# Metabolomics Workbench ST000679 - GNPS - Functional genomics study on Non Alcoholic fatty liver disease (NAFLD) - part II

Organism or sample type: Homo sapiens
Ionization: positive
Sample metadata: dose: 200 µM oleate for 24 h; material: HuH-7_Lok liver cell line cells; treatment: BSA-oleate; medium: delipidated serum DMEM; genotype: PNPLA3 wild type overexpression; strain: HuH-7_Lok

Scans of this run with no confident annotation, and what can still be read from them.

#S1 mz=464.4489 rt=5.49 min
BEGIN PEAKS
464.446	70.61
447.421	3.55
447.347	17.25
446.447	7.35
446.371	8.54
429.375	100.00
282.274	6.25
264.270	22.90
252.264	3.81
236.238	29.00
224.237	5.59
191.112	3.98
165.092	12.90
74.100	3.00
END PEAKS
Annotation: Ion formula probably C30H58NO2+. This ion alone may not settle the call.

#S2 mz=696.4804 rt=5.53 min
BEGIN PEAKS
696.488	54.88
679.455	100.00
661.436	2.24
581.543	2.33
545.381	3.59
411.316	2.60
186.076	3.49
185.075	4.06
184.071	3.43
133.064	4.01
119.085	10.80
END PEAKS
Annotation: Mass differences fit NH3 to 679.455. Small ions: 119.085 C9H11+.

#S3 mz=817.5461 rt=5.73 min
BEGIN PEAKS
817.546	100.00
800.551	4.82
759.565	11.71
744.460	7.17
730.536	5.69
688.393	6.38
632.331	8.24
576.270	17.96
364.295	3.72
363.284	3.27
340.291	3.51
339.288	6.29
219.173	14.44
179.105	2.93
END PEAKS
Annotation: Ion formula probably C48H73N4O7+. Class: Benzene and substituted derivatives. This scan alone may not settle the call. (p = 0.86).
Ranked candidates for C48H69N3O7 [M+NH4]+: CC(C)(C)c1cc(Cn2c(=O)n(Cc3cc(C(C)(C)C)c(O)c(C(C)(C)C)c3)c(=O)n(Cc3cc(C(C)(C)C)c(O)c(C(C)(C)CO)c3)c2=O)cc(C(C)(C)C)c1O (in silico): 0.07; CC(C)(C)c1cc(Cn2c(=O)n(Cc3cc(C(C)(C)C)c(O)c(C(C)(C)C)c3)c(=O)n(Cc3cc(C(C)(C)C)c(O)c(C(C)(C)C)c3O)c2=O)cc(C(C)(C)C)c1O (in silico): 0.05; not listed: 0.88
Annotated peaks: m/z 817.546 precursor; m/z 744.460 C44H62N3O7+ (loss of C4H11N); m/z 688.393 C40H54N3O7+; m/z 632.331 C36H46N3O7+; m/z 576.270 C32H38N3O7+; m/z 364.295 C21H38N3O2+; m/z 363.284 C18H39N2O5+; m/z 219.173 C15H23O+; m/z 179.105 C9H13N3O+•

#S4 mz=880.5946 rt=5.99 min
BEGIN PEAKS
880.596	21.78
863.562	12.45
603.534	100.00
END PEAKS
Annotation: Ion formula probably C45H87NO13P+. (p = 0.64).
Annotated peaks: m/z 880.596 precursor; m/z 863.562 C45H84O13P+ (loss of NH3); m/z 603.534 C39H71O4+

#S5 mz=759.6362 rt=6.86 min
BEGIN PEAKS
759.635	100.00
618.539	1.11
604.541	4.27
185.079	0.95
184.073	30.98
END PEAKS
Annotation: Ion C43H88N2O6P+, likely [M+H]+ of C43H87N2O6P; structure open. (p = 0.89).
Annotated peaks: m/z 759.635 precursor; m/z 604.541 C35H75NO4P+; m/z 184.073 C5H15NO4P+

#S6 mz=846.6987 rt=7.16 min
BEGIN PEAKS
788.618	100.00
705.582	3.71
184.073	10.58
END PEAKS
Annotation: Tentatively the lipid PC 40:0 (C48H96NO8P, [M+H]+). (p = 0.68).
Annotated peaks: m/z 788.618 C44H87NO8P+ (loss of C4H10); m/z 184.073 C5H15NO4P+

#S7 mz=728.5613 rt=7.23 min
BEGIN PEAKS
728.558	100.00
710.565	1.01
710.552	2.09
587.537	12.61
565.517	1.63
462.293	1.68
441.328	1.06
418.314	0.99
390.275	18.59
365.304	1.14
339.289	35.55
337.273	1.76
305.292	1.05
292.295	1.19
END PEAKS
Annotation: Tentatively the lipid PE O-36:3 (C41H78NO7P, [M+H]+). (p = 0.54).
Annotated peaks: m/z 728.558 precursor; m/z 710.552 C41H77NO6P+ (loss of H2O); m/z 587.537 C39H71O3+; m/z 565.517 C36H69O4+; m/z 390.275 C20H41NO4P+; m/z 339.289 C21H39O3+; m/z 337.273 C21H37O3+

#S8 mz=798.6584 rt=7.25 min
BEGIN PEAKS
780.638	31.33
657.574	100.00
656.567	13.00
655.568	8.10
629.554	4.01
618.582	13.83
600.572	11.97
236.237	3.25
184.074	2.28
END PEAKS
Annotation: Ion formula probably C46H90N2O6P+. What was isolated is the M+1 isotope of that ion. (p = 0.51)
